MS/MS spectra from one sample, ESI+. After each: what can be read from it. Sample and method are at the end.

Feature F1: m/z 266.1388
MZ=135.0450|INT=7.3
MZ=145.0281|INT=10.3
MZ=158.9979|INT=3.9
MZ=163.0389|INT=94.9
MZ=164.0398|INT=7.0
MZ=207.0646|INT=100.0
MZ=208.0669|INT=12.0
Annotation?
Tentatively Caffeoylcholine, C[N+](C)(C)CCOC(=O)C=Cc1ccc(O)c(O)c1 (C14H20NO4, [M]+). Elutes at 4.4 min.
Possible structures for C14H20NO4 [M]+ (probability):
Caffeoylcholine, C[N+](C)(C)CCOC(=O)C=Cc1ccc(O)c(O)c1, p=69%
something else, p=31%
Annotated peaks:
207.0646 C11H11O4+ (C3H9N lost)
163.0389 C9H7O3+
145.0281 C9H5O2+

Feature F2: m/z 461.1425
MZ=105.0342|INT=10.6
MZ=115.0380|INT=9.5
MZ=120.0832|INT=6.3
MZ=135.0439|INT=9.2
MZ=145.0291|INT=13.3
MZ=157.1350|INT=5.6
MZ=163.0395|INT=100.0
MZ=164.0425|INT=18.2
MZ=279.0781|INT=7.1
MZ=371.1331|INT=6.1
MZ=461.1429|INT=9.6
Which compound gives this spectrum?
Likely formula C21H26O10 ([M+Na]+, ion C21H26NaO10+). A better scan would help confirm this. Elutes at 4.5 min.
Annotated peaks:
461.1429 precursor
371.1331 C17H23O9+ (C4H3NaO lost)
163.0395 C9H7O3+
145.0291 C9H5O2+
135.0439 C8H7O2+
115.0380 C5H7O3+
105.0342 C7H5O+

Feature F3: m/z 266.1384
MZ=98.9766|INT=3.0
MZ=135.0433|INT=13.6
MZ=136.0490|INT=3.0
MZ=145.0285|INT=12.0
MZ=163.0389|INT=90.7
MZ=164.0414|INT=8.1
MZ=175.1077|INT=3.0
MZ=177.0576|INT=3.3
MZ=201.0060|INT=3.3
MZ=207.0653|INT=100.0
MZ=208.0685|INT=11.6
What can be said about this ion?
Tentatively Caffeoylcholine, C[N+](C)(C)CCOC(=O)C=Cc1ccc(O)c(O)c1 (C14H20NO4, [M]+). Likely class: Cinnamic acids and derivatives. Elutes at 4.5 min.
Possible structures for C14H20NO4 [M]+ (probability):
Caffeoylcholine, C[N+](C)(C)CCOC(=O)C=Cc1ccc(O)c(O)c1, p=69%
something else, p=31%
Annotated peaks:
207.0653 C11H11O4+ (C3H9N lost)
163.0389 C9H7O3+
145.0285 C9H5O2+
135.0433 C8H7O2+

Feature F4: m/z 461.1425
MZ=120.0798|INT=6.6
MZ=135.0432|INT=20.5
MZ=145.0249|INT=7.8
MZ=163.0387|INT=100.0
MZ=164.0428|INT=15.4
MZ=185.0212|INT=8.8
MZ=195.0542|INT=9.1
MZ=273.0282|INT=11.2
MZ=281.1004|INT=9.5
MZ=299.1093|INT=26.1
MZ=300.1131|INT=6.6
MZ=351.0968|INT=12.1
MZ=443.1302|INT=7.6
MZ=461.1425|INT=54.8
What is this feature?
Likely formula C21H26O10 ([M+Na]+, ion C21H26NaO10+). Elutes at 4.6 min.
Annotated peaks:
461.1425 precursor
443.1302 C21H24NaO9+ (H2O lost)
299.1093 C12H20NaO7+
185.0212 C9H6NaO3+
163.0387 C9H7O3+
145.0249 C7H6NaO2+
135.0432 C8H7O2+

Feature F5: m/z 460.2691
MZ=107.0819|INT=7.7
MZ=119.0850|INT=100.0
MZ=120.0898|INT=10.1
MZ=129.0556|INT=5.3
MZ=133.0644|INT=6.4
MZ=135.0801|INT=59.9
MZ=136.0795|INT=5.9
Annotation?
Best ion formula, uncertain: C26H38NO6+. A better scan would help confirm this. Elutes at 6.3 min.
Annotated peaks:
135.0801 C9H11O+
133.0644 C9H9O+
119.0850 C9H11+

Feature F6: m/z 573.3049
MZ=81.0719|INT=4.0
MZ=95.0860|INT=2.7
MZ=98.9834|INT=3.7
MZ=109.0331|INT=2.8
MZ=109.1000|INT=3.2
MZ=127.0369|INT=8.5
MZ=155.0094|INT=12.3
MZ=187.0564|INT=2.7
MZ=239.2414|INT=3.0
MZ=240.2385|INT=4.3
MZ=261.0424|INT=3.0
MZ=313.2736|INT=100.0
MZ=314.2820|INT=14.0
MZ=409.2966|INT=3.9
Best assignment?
Probably LPI 16:0, C25H49O12P, as [M+H]+. Elutes at 6.9 min.
Annotated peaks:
313.2736 C19H37O3+
155.0094 C3H8O5P+

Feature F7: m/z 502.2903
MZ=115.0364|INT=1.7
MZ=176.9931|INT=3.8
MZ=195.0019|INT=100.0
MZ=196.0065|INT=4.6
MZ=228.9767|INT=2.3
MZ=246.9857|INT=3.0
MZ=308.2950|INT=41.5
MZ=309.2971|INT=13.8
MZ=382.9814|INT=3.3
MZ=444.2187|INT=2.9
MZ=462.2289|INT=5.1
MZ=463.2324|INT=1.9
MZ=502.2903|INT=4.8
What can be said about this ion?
[M+Na]+ of C23H46NO7P; a weak lead is GP-NAE 18:1, CCCCCCCCC=CCCCCCCCC(=O)NCCOP(=O)(O)OCC(O)CO or something close to it. Elutes at 7.0 min.
Possible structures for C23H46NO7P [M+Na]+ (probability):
GP-NAE 18:1, CCCCCCCCC=CCCCCCCCC(=O)NCCOP(=O)(O)OCC(O)CO, p=51%
CCCCCCCCC=CCCCCCCCC(=O)C(CN)OP(=O)(O)OCC(O)CO, p=6%
something else, p=43%
Annotated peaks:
502.2903 precursor
308.2950 C20H38NO+
195.0019 C3H9NaO6P+

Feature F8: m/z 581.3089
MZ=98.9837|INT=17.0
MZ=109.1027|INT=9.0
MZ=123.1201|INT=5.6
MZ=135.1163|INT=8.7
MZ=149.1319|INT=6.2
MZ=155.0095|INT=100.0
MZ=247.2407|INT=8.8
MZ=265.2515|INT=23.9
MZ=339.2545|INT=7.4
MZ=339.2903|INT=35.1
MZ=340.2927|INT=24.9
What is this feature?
Tentatively the lipid LPI 18:1 (C27H51O12P, [M+H-H2O]+). Elutes at 7.0 min.
Annotated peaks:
339.2903 C21H39O3+
265.2515 C18H33O+
247.2407 C18H31+
155.0095 C3H8O5P+
149.1319 C11H17+
135.1163 C10H15+
98.9837 H4O4P+

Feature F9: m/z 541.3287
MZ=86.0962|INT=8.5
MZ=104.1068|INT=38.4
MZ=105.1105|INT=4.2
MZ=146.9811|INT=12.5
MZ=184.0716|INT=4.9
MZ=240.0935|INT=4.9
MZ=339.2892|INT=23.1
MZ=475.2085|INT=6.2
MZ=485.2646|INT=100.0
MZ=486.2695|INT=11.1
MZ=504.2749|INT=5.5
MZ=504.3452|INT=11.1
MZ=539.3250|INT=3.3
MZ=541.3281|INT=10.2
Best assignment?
Best ion formula, uncertain: C29H50O7P+. Another ion of the same compound would help confirm this. Elutes at 7.2 min.
Annotated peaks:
485.2646 C25H42O7P+ (C4H8 lost)
339.2892 C21H39O3+

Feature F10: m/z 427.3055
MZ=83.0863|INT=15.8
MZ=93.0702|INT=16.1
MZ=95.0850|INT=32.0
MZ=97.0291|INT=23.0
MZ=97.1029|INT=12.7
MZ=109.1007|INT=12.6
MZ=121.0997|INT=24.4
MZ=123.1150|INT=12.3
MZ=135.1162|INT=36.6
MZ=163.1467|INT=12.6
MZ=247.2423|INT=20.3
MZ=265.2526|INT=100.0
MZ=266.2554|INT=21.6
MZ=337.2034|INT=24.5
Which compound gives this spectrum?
Best ion formula, uncertain: C24H43O6+. Elutes at 7.4 min.
Annotated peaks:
265.2526 C18H33O+
247.2423 C18H31+
135.1162 C10H15+
109.1007 C8H13+
97.0291 C5H5O2+
95.0850 C7H11+
93.0702 C7H9+
83.0863 C6H11+

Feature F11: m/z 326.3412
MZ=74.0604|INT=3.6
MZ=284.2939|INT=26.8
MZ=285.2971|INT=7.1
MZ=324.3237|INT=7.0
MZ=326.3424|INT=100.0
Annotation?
Likely formula C21H43NO ([M+H]+, ion C21H44NO+). Elutes at 9.8 min.
Annotated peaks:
326.3424 precursor
284.2939 C18H38NO+ (C3H6 lost)
74.0604 C3H8NO+

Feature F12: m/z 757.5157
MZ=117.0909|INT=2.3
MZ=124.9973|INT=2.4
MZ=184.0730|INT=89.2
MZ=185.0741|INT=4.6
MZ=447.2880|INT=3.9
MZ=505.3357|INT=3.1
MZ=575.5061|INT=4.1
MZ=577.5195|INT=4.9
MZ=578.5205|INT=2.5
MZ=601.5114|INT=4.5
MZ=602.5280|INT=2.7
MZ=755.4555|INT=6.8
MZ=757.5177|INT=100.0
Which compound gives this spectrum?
Best ion formula, uncertain: C41H75NO9P+. What was isolated is the M+1 isotope of that ion. Elutes at 9.9 min.

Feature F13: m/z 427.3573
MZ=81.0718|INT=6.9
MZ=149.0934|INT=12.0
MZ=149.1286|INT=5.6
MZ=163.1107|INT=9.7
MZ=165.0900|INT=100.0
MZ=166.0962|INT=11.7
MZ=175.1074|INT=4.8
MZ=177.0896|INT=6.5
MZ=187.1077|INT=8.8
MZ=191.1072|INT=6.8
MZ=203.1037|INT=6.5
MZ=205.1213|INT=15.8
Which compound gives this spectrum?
Best ion formula, uncertain: C29H47O2+. The call may need more than this one scan. Elutes at 10.3 min.
Possible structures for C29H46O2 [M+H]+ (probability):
Stigmast-4-ene-3,6-dione, CCC(CCC(C)C1CCC2C3CC(=O)C4=CC(=O)CCC4(C)C3CCC12C)C(C)C, p=28%
CCC(CCC(C)C1CCC2(C)C1CCC1C2CC(=O)C2=CC(=O)CCC21C)C(C)C, p=4%
something else, p=68%
Annotated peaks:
205.1213 C13H17O2+
191.1072 C12H15O2+
165.0900 C10H13O2+
163.1107 C11H15O+

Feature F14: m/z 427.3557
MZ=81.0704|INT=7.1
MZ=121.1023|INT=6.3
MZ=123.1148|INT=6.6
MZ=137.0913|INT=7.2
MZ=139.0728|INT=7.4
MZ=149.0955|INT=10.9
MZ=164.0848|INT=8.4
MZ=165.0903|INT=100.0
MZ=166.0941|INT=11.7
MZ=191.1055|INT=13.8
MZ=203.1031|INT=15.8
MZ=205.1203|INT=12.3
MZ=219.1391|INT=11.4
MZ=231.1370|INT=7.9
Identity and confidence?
Best ion formula, uncertain: C29H47O2+. Another ion of the same compound would help confirm this. Elutes at 10.5 min.
Annotated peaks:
231.1370 C15H19O2+
191.1055 C12H15O2+
165.0903 C10H13O2+
149.0955 C10H13O+
81.0704 C6H9+

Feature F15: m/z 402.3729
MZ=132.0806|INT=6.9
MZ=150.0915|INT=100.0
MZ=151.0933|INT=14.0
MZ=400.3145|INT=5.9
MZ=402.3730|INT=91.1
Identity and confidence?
Likely formula C27H47NO ([M+H]+, ion C27H48NO+). A better scan would help confirm this. Elutes at 10.6 min.
Possible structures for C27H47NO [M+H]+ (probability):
N-octadecyl-3-phenylpropanamide, CCCCCCCCCCCCCCCCCCNC(=O)CCc1ccccc1, p=13%
CCCCCCCCCCCCCCCCCCNC(=O)c1ccc(CC)cc1 (in silico), p=8%
something else, p=79%
Annotated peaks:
402.3730 precursor
150.0915 C9H12NO+
132.0806 C9H10N+

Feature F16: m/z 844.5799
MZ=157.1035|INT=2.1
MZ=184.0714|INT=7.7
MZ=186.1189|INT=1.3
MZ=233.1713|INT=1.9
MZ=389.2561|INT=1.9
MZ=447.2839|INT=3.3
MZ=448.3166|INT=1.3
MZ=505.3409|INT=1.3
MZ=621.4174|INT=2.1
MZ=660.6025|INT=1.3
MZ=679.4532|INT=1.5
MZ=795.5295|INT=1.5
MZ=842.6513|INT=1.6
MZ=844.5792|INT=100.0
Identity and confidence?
Composition C47H84NNaO8P+; not identified further. Another ion of the same compound would help confirm this. Elutes at 10.6 min.

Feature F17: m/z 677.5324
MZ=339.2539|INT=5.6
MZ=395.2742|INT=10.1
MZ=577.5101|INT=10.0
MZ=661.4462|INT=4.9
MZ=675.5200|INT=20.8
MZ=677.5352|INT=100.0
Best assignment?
Composition C39H74NaO7+; not identified further. A better scan would help confirm this. Elutes at 10.7 min.

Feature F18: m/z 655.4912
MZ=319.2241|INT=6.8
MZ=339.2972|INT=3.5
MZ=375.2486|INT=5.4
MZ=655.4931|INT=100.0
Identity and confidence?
Best ion formula, uncertain: C39H68NaO6+. Elutes at 10.9 min.
Annotated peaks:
655.4931 precursor
375.2486 C21H36NaO4+
319.2241 C18H32NaO3+

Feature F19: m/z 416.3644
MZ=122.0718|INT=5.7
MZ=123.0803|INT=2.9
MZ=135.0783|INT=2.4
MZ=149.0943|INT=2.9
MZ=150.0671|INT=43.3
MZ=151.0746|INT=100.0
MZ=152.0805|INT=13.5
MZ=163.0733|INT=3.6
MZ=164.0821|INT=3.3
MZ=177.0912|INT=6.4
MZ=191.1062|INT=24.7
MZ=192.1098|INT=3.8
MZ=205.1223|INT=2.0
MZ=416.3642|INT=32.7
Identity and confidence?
Ranked ion formulas (unconfirmed): C24H51NO2P+ (72% of fragment height). Elutes at 10.9 min.

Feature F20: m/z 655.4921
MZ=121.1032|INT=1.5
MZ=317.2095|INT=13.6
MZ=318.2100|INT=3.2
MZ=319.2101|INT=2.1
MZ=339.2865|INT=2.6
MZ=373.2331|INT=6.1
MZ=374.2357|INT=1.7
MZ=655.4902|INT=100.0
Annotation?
Best ion formula, uncertain: C39H68NaO6+. Elutes at 10.9 min.
Annotated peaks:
655.4902 precursor
373.2331 C21H34NaO4+
339.2865 C19H40NaO3+
319.2101 C16H31O6+

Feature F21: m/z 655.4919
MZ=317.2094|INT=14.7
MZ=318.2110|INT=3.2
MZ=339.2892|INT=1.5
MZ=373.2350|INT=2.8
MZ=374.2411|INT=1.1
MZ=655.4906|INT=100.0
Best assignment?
Best ion formula, uncertain: C39H68NaO6+. Elutes at 11.0 min.
Annotated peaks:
655.4906 precursor
339.2892 C21H39O3+

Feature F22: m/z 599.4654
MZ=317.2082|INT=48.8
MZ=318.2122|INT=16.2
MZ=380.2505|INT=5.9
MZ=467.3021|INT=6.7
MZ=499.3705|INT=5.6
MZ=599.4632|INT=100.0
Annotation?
Best ion formula, uncertain: C36H64NaO5+. A better scan would help confirm this. Elutes at 11.0 min.
Annotated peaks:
599.4632 precursor
317.2082 C18H30NaO3+

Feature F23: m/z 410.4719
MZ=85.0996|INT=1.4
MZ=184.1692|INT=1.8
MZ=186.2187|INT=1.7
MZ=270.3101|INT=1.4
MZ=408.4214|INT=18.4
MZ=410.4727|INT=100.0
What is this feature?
Best ion formula, uncertain: C28H60N+. A better scan would help confirm this. Elutes at 11.0 min.

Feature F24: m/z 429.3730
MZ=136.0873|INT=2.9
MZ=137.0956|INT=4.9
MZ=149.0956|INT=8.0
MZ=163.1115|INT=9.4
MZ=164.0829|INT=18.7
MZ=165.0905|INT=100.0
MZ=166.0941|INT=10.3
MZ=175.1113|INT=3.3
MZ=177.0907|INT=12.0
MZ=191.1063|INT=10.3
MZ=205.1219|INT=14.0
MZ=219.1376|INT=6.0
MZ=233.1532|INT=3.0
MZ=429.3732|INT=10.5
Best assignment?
Likely formula C29H48O2 ([M+H]+, ion C29H49O2+). Likely class: Prenol lipids. Elutes at 11.2 min.
Possible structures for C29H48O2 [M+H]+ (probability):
C=C(C)CCCC(C)CCCC(C)CCCC1(C)CCc2c(C)c(O)c(C)c(C)c2O1, p=30%
C=C(C)C(CCC(C)CCCC(C)C)CCC1(C)CCc2c(C)c(O)c(C)c(C)c2O1, p=3%
something else, p=67%
Annotated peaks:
429.3732 precursor
219.1376 C14H19O2+
205.1219 C13H17O2+
191.1063 C12H15O2+
177.0907 C11H13O2+
165.0905 C10H13O2+
164.0829 C10H12O2+•
163.1115 C11H15O+
149.0956 C10H13O+
137.0956 C9H13O+

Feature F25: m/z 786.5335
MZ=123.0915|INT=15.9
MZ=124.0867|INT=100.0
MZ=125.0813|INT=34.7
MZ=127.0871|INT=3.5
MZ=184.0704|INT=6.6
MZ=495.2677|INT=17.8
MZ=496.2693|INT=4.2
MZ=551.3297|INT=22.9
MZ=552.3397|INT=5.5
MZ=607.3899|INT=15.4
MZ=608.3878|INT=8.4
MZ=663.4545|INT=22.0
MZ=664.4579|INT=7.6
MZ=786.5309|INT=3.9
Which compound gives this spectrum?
Fragments with one fitting formula: 125.0813 C5H9N4+, 123.0915 C7H11N2+. Elutes at 11.9 min.

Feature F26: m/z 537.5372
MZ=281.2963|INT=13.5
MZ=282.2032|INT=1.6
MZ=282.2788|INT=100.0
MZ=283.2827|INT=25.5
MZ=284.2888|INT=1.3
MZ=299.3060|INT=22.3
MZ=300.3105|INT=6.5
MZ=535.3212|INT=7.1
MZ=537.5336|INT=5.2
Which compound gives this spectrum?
[M+H]+ of C34H68N2O2; a weak lead is N-[2-(hexadecanoylamino)ethyl]hexadecanamide, CCCCCCCCCCCCCCCC(=O)NCCNC(=O)CCCCCCCCCCCCCCC or something close to it. A better scan would help confirm this. Elutes at 11.9 min.
Possible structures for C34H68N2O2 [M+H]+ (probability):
N-[2-(hexadecanoylamino)ethyl]hexadecanamide, CCCCCCCCCCCCCCCC(=O)NCCNC(=O)CCCCCCCCCCCCCCC, p=52%
something else, p=48%
Annotated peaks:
537.5336 precursor
299.3060 C18H39N2O+
282.2788 C18H36NO+

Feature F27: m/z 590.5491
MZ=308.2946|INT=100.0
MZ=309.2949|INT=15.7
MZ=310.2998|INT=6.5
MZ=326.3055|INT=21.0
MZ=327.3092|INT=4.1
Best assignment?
[M+H]+ of C38H71NO3; a weak lead is 2-[(9Z)-octadecenoylamino]ethyl (9Z)-octadecenoate, CCCCCCCCC=CCCCCCCCC(=O)NCCOC(=O)CCCCCCCC=CCCCCCCCC or something close to it. Elutes at 12.5 min.
Possible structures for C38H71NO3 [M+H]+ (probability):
2-[(9Z)-octadecenoylamino]ethyl (9Z)-octadecenoate, CCCCCCCCC=CCCCCCCCC(=O)NCCOC(=O)CCCCCCCC=CCCCCCCCC, p=61%
something else, p=39%
Annotated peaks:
326.3055 C20H40NO2+
308.2946 C20H38NO+

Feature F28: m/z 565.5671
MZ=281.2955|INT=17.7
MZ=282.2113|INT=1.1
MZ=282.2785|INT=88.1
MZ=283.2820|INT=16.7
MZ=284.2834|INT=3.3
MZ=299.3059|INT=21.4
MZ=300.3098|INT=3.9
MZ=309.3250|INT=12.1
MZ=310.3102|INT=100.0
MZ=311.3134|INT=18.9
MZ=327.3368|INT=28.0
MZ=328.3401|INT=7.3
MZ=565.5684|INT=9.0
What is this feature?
[M+H]+ of C36H72N2O2; a weak lead is N-[2-(hexadecanoylamino)ethyl]octadecanamide, CCCCCCCCCCCCCCCCCC(=O)NCCNC(=O)CCCCCCCCCCCCCCC or something close to it. Elutes at 13.1 min.
Possible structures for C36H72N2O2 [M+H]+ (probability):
N-[2-(hexadecanoylamino)ethyl]octadecanamide, CCCCCCCCCCCCCCCCCC(=O)NCCNC(=O)CCCCCCCCCCCCCCC, p=64%
something else, p=36%
Annotated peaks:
565.5684 precursor
327.3368 C20H43N2O+
310.3102 C20H40NO+
309.3250 C20H41N2+
299.3059 C18H39N2O+
282.2785 C18H36NO+
281.2955 C18H37N2+

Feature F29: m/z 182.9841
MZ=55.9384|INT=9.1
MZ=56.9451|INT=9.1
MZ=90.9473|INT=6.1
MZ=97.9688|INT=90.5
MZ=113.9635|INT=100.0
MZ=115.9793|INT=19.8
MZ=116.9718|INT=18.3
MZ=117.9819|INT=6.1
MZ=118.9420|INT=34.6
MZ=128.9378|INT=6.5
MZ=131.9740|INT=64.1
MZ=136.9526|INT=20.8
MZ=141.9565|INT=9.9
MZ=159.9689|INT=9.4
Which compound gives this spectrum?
Reads as inorganic or metal-containing ion. Elutes at 13.4 min.

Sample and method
Source given for the study: food metagenome
Acquired on: maXis
Sample: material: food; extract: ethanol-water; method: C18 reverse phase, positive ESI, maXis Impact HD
Project: GFOP - Food - Plate1-26;28
